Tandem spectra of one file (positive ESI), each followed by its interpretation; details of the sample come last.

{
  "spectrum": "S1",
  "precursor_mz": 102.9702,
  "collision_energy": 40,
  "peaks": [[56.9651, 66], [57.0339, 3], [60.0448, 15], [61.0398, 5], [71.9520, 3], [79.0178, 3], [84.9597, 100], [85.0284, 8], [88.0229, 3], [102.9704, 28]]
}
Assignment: Likely calcium adduct ion: CaC2H2NNa+. Estimated probability 0.59. Retention time: 2.3 min.

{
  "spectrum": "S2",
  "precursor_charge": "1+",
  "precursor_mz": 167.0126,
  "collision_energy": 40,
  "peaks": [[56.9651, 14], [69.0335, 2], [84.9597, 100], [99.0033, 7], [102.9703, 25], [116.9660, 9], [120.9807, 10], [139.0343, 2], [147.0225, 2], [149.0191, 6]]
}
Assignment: Likely calcium adduct ion: CaC5H7N2O2+. Estimated probability 0.75. The spectrum may be mixed. Retention time: 2.3 min.

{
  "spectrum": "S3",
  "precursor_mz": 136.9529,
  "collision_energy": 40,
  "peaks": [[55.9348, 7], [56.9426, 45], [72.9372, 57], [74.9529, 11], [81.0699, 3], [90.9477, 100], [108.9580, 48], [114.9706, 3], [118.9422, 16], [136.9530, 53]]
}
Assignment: Likely inorganic or metal-containing ion. Estimated probability 0.80. Retention time: 2.3 min.

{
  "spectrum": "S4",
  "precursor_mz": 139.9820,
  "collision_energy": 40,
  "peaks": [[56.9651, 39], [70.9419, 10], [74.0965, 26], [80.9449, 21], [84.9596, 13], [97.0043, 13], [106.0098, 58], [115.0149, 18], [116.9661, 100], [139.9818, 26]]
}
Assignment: Likely inorganic or metal-containing ion. Estimated probability 0.80. The spectrum may be mixed. Retention time: 2.3 min.

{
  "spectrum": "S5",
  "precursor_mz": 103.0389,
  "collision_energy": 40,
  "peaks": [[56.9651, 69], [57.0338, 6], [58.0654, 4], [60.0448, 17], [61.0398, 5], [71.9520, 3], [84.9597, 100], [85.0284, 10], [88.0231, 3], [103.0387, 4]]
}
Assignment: The ion is C4H7O3+. This ion alone may not settle the call. Much of the strong signal is not assigned to this ion. The spectrum may be mixed. Retention time: 2.3 min.

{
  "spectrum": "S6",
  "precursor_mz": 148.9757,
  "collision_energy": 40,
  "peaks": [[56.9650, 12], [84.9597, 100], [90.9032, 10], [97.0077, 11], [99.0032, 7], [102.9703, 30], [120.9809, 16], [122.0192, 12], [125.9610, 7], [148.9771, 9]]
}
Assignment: Likely inorganic or metal-containing ion. Estimated probability 0.80. The spectrum may be mixed. Retention time: 2.3 min.

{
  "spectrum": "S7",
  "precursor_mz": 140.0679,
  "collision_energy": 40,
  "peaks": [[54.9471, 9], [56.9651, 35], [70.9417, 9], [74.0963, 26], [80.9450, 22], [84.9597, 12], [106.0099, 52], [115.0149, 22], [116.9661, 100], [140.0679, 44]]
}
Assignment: Likely inorganic or metal-containing ion. A better scan would help confirm this. Estimated probability 0.78. The spectrum may be mixed. Retention time: 2.3 min.

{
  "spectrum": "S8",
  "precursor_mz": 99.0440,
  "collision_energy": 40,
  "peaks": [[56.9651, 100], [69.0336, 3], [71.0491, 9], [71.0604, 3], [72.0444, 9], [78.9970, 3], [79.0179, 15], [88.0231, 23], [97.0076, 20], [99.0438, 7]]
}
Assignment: Best ion formula, uncertain: C5H7O2+. Possibly formed in the source. Much of the strong signal is not assigned to this ion. The spectrum may be mixed. Retention time: 2.3 min.

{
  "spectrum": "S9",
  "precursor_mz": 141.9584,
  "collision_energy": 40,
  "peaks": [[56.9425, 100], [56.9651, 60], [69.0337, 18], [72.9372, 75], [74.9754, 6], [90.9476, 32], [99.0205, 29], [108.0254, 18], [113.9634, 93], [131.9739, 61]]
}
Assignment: Likely inorganic or metal-containing ion. Estimated probability 0.80. Retention time: 2.3 min.

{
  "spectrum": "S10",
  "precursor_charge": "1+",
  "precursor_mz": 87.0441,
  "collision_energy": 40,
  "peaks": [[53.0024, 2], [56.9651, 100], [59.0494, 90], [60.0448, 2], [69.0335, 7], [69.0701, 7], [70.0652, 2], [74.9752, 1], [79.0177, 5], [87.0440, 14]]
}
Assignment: Ion C4H7O2+, likely [M+H]+ of C4H6O2; structure open. Retention time: 2.3 min.

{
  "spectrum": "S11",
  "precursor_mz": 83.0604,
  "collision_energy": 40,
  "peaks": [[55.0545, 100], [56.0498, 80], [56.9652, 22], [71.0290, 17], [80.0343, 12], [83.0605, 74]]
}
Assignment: Ion C4H7N2+, likely [M+H]+ of C4H6N2; structure open. Retention time: 2.4 min.

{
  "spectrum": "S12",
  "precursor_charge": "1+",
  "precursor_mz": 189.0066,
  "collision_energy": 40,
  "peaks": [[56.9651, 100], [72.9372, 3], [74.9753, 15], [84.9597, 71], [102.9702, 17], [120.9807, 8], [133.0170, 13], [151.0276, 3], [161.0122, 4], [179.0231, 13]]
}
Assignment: Likely calcium adduct ion: CaC5H9O5+. Estimated probability 0.65. Retention time: 2.4 min.

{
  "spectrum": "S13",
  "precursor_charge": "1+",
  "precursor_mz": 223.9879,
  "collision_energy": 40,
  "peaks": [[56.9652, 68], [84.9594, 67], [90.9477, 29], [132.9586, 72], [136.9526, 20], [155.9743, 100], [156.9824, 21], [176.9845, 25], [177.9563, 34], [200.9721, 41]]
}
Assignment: Likely inorganic or metal-containing ion. Estimated probability 0.80. Retention time: 2.4 min.

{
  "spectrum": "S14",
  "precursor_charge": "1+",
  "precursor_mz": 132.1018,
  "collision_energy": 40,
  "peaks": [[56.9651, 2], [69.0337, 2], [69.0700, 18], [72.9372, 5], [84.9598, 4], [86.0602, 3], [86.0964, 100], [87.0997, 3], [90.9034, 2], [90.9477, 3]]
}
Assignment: [M+H]+ of C6H13NO2; a weak lead is Isoleucine, CCC(C)C(N)C(=O)O or something close to it. Class: Carboxylic acids and derivatives. Estimated probability 0.52. Retention time: 2.4 min.
Annotated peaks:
- 69.0700 = C5H9+ (CH5NO2 lost)
- 86.0964 = C5H12N+ (CH2O2 lost)
Candidates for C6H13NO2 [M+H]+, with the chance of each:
- Isoleucine, CCC(C)C(N)C(=O)O 52%
- Leucine, CC(C)CC(N)C(=O)O 9%
- Norleucine, CCCCC(N)C(=O)O 3%
- not listed 36%

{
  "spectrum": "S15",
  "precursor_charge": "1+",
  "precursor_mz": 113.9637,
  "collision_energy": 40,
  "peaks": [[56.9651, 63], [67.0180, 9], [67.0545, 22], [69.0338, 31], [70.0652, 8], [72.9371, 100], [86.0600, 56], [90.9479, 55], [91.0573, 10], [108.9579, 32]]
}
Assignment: Likely iron adduct ion: FeC2H4NO+. A better scan would help confirm this. Estimated probability 0.95. Retention time: 2.4 min.

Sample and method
Species: Canis lupus familiaris
Acquired on: Thermo Q Exactive Orbitrap
Sample: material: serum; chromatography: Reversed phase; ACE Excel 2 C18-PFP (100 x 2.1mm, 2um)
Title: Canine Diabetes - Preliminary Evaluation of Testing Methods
